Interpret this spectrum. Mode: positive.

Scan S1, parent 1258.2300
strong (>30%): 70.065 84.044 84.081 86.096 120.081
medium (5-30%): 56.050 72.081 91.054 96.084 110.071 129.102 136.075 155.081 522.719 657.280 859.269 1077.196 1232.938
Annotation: Small ions: 155.081 C7H11N2O2+, 136.075 C8H10NO+, 129.102 C6H13N2O+, 120.081 C8H10N+, 110.071 C5H8N3+, 91.054 C7H7+, 86.096 C5H12N+, 84.081 C5H10N+, 84.044 C4H6NO+, 72.081 C4H10N+, 70.065 C4H8N+, 56.050 C3H6N+. Often a marker: 120.081 (phenylalanine immonium), 110.071 (histidine immonium), 86.096 (leucine or isoleucine immonium); isomers are possible. Formula: undetermined. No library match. Retention 5.2 min.

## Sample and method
Source: Mus musculus
Acquired on: Q Exactive
Study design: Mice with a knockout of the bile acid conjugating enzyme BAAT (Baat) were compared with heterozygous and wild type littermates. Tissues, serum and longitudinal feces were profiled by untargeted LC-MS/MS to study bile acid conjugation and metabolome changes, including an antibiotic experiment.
Genotype: Baat knockout
Extract: 70% methanol
Material: blood serum
Title: BAAT knockout mouse metabolome
MassIVE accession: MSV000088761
